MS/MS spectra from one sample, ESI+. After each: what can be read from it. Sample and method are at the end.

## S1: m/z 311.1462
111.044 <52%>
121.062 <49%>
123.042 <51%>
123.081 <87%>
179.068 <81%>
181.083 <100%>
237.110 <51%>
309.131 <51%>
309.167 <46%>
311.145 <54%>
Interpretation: Best ion formula, uncertain: C14H24NaO6+. Estimated probability 0.62. Eluted at 10.2 min.
Fragment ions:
111.044 C6H7O2+
121.062 C6H10NaO+
179.068 C8H12NaO3+
181.083 C8H14NaO3+
311.145 C14H24NaO6+ (precursor)

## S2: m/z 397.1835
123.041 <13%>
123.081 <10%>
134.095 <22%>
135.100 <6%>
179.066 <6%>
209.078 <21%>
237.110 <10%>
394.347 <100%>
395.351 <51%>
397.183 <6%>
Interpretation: Low-mass fragments fit 134.095 C9H12N+. Eluted at 10.3 min.

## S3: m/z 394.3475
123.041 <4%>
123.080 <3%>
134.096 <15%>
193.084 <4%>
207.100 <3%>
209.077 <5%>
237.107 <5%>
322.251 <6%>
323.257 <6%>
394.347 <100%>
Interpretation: Composition C28H44N+; not identified further. This scan alone may not settle the call. Eluted at 10.4 min.

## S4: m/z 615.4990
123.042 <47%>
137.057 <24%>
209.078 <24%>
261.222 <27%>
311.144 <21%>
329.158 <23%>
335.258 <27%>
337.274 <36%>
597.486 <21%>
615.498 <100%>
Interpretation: Composition C39H67O5+; not identified further. Eluted at 10.4 min.

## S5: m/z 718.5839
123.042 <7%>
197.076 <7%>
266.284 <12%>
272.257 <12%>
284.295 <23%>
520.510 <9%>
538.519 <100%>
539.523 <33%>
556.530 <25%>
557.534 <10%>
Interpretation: Probably HexCer 34:0;O3, C40H79NO9, as [M+H]+. Estimated probability 0.76. Eluted at 10.4 min.
Fragment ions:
266.284 C18H36N+
272.257 C16H34NO2+
284.295 C18H38NO+
538.519 C34H68NO3+
556.530 C34H70NO4+

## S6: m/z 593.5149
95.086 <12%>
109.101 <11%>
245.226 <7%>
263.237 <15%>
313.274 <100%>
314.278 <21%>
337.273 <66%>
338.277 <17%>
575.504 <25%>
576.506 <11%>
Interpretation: Best ion formula, uncertain: C37H69O5+. Eluted at 10.5 min.
Fragment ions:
95.086 C7H11+
109.101 C8H13+
245.226 C18H29+
263.237 C18H31O+
313.274 C19H37O3+
337.273 C21H37O3+
575.504 C37H67O4+ loss of H2O

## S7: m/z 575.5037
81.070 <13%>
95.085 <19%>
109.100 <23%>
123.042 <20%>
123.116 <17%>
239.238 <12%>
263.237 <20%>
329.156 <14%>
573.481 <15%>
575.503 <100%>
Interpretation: Best ion formula, uncertain: C37H67O4+. This scan alone may not settle the call. Eluted at 10.5 min.

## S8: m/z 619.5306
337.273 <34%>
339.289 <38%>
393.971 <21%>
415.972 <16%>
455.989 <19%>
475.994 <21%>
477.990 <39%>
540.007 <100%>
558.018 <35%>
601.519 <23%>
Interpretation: Best ion formula, uncertain: C39H71O5+. Some main peaks are unassigned, so the spectrum may be mixed. Eluted at 10.5 min.

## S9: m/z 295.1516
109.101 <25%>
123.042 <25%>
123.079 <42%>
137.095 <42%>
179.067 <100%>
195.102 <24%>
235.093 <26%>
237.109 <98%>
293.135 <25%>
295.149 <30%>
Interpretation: Best ion formula, uncertain: C11H23N2O7+. This spectrum alone may not be enough to confirm it. Eluted at 10.6 min.

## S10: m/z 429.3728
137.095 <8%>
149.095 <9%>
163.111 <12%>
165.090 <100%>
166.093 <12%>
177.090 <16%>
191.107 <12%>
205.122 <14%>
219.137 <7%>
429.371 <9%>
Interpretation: Best ion formula, uncertain: C29H49O2+. Estimated probability 0.58. Eluted at 10.6 min.
Possible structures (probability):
Cc1c(C)c2c(c(C)c1O)C=CC(C)(CCCC(C)CCCC(C)CCCC(C)C)O2 as [M+H]+: 30%
Tocopherylquinone, CC1=C(C)C(=O)C(CCC(C)(O)CCCC(C)CCCC(C)CCCC(C)C)=C(C)C1=O as [M+H-H2O]+: 7%
other: 63%
Fragment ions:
137.095 C9H13O+
149.095 C10H13O+
163.111 C11H15O+
165.090 C10H13O2+
177.090 C11H13O2+
205.122 C13H17O2+
219.137 C14H19O2+
429.371 C29H49O2+ (precursor)

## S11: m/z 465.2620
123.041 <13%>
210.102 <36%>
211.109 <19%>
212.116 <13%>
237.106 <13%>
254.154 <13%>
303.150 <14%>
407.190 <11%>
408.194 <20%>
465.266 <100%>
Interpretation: Not annotated. Eluted at 10.7 min.

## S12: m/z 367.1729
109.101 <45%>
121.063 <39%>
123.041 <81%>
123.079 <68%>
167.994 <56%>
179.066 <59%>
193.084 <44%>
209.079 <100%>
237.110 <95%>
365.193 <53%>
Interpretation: Best ion formula, uncertain: C17H28NaO7+. This scan alone may not settle the call. Estimated probability 0.75. Eluted at 10.8 min.
Fragment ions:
109.101 C8H13+
179.066 C8H12NaO3+

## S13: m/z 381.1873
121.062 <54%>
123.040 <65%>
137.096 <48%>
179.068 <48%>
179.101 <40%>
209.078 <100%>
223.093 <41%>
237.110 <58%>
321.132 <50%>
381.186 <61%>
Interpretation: Best ion formula, uncertain: C18H30NaO7+. This spectrum alone may not be enough to confirm it. Estimated probability 0.51. Eluted at 10.8 min.
Fragment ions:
121.062 C6H10NaO+
137.096 C9H13O+
179.068 C8H12NaO3+
223.093 C10H16NaO4+
381.186 C18H30NaO7+ (precursor)

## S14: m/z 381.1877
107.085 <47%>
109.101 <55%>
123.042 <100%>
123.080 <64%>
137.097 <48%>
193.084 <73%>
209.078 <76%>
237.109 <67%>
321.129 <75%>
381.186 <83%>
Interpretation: Best ion formula, uncertain: C18H30NaO7+. This spectrum alone may not be enough to confirm it. Estimated probability 0.63. Eluted at 10.9 min.
Fragment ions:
107.085 C8H11+
109.101 C8H13+
193.084 C9H14NaO3+
321.129 C15H22NaO6+ loss of C3H8O
381.186 C18H30NaO7+ (precursor)

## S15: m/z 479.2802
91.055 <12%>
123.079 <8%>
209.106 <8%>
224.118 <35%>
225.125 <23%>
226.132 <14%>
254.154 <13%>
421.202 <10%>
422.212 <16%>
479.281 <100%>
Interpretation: Low-mass fragments fit 91.055 C7H7+. Possible markers: 91.055 (benzyl or tropylium). Eluted at 10.9 min.

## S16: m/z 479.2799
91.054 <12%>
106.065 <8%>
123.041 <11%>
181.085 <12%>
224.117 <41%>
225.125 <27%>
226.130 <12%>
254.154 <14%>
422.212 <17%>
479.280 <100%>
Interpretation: Low-mass fragments fit 106.065 C7H8N+, 91.054 C7H7+. Possible markers: 91.054 (benzyl or tropylium). Eluted at 10.9 min.

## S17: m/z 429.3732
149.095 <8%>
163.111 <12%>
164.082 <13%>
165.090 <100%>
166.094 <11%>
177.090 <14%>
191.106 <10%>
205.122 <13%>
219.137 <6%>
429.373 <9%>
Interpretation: Likely formula C29H48O2 ([M+H]+, ion C29H49O2+). Estimated probability 0.74. Eluted at 11.0 min.
Possible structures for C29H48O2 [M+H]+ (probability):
C=C(C)CCCC(C)CCCC(C)CCCC1(C)CCc2c(C)c(O)c(C)c(C)c2O1: 30%
C=C(C)C(CCC(C)CCCC(C)C)CCC1(C)CCc2c(C)c(O)c(C)c(C)c2O1: 3%
other: 67%
Fragment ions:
149.095 C10H13O+
163.111 C11H15O+
164.082 C10H12O2+•
165.090 C10H13O2+
177.090 C11H13O2+
191.106 C12H15O2+
205.122 C13H17O2+
219.137 C14H19O2+
429.373 C29H49O2+ (precursor)

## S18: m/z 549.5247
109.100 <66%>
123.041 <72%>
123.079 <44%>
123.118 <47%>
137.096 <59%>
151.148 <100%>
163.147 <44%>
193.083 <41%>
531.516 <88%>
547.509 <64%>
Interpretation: Best ion formula, uncertain: C36H69O3+. This scan alone may not settle the call. Some main peaks are unassigned, so the spectrum may be mixed. Eluted at 11.0 min.

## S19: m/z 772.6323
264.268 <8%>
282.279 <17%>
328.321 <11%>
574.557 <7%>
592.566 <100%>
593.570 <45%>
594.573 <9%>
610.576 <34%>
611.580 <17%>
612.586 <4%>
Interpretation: Likely formula C44H85NO9 ([M+H]+, ion C44H86NO9+). Class: Sphingolipids. Estimated probability 0.98. Eluted at 11.1 min.
Fragment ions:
264.268 C18H34N+
282.279 C18H36NO+
328.321 C20H42NO2+
592.566 C38H74NO3+
610.576 C38H76NO4+

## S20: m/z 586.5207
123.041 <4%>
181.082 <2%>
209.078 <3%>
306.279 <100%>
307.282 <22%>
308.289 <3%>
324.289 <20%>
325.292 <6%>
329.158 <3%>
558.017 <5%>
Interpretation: Likely formula C38H67NO3 ([M+H]+, ion C38H68NO3+). Estimated probability 0.70. Eluted at 11.2 min.
Possible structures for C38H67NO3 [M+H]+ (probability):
CCCCCC=CCC=CCCCCCCCC(=O)NCCOC(=O)CCCCCCCC=CCC=CCCCCC (in silico): 14%
CCCCCC=CCC=CCCCCCCCC(=O)N(CCO)C(=O)CCCCCCCC=CCC=CCCCCC: 11%
other: 75%
Fragment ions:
306.279 C20H36NO+
324.289 C20H38NO2+

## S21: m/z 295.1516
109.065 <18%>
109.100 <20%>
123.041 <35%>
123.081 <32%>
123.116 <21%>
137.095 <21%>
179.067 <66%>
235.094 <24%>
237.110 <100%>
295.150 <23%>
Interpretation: Best ion formula, uncertain: C11H23N2O7+. This spectrum alone may not be enough to confirm it. Eluted at 11.2 min.

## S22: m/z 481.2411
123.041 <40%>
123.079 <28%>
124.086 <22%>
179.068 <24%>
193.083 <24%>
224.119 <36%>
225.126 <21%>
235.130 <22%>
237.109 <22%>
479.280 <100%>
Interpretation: Low-mass fragments fit 124.086 C6H10N3+. Eluted at 11.3 min.

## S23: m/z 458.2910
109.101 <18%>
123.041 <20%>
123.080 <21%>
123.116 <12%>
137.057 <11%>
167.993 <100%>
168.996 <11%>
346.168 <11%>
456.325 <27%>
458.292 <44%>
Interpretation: Best ion formula, uncertain: C27H40NO5+. This spectrum alone may not be enough to confirm it. Estimated probability 0.57. Eluted at 11.3 min.
Fragment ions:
109.101 C8H13+
123.116 C9H15+
458.292 C27H40NO5+ (precursor)

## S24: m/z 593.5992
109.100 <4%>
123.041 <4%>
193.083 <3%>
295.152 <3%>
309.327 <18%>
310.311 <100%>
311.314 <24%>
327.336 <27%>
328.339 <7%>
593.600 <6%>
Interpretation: [M+H]+ of C38H76N2O2; a weak lead is CCCCCCCCCCCCCCCCCC(=O)NCCNC(=O)CCCCCCCCCCCCCCCCC or something close to it. This scan alone may not settle the call. Estimated probability 0.63. Eluted at 11.4 min.
Possible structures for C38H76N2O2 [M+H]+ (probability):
CCCCCCCCCCCCCCCCCC(=O)NCCNC(=O)CCCCCCCCCCCCCCCCC: 63%
N-(2-aminoethyl)-N-octadecanoyloctadecanamide, CCCCCCCCCCCCCCCCCC(=O)N(CCN)C(=O)CCCCCCCCCCCCCCCCC: 3%
CC(C)CCCCCCCCCCCCCCC(=O)NCCNC(=O)CCCCCCCCCCCCCCC(C)C: 3%
other: 31%
Fragment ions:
309.327 C20H41N2+
310.311 C20H40NO+
327.336 C20H43N2O+
593.600 C38H77N2O2+ (precursor)

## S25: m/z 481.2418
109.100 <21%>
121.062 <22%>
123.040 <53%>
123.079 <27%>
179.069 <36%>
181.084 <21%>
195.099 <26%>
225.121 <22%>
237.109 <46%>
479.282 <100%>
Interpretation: Low-mass fragments fit 109.100 C8H13+. Eluted at 11.5 min.

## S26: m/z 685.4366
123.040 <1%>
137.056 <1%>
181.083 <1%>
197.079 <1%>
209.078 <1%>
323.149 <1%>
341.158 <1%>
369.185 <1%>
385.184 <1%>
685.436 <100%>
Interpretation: Best ion formula, uncertain: C42H63NaO4P+. This ion alone may not settle the call. Eluted at 11.5 min.

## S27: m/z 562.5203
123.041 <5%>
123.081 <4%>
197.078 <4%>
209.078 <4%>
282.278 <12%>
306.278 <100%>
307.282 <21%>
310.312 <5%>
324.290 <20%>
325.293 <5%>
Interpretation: Best ion formula, uncertain: C36H68NO3+. Estimated probability 0.73. Eluted at 11.6 min.
Possible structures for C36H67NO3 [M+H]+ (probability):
CCCCCC=CCC=CCCCCCCCC(=O)NCCOC(=O)CCCCCCCCCCCCCCC (in silico): 15%
2-(hexadecanoylamino)ethyl (9Z,12Z)-octadeca-9,12-dienoate, CCCCCC=CCC=CCCCCCCCC(=O)OCCNC(=O)CCCCCCCCCCCCCCC: 3%
other: 82%
Fragment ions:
282.278 C18H36NO+
306.278 C20H36NO+
324.290 C20H38NO2+

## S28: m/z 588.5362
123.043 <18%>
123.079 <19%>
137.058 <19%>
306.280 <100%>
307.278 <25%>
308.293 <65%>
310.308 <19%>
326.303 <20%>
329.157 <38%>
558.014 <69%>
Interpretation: Best ion formula, uncertain: C38H70NO3+. Eluted at 11.7 min.

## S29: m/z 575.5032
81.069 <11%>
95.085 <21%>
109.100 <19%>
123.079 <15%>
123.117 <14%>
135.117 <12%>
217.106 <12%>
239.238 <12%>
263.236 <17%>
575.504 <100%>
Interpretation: Best ion formula, uncertain: C37H67O4+. Estimated probability 0.62. Eluted at 11.7 min.
Fragment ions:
81.069 C6H9+
95.085 C7H11+
109.100 C8H13+
123.117 C9H15+
135.117 C10H15+
263.236 C18H31O+
575.504 C37H67O4+ (precursor)

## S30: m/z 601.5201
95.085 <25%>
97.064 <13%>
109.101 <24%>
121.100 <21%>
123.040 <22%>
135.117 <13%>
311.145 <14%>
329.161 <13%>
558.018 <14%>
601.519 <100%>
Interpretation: Best ion formula, uncertain: C39H69O4+. Eluted at 11.7 min.

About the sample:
Source given for the study: food metagenome
Instrument: maXis
Preparation in this study: Ethanol extraction; C18 reversed-phase UHPLC; Bruker maXis Impact QTOF, positive polarity, LC-MS and LC-MS/MS.
Food: Toasted bread with butter and turkey ham
Method: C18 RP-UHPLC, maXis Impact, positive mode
Extract: ethanol
Setting: Amazon food
Material: food
Dataset: UrbanizationGradient Foods
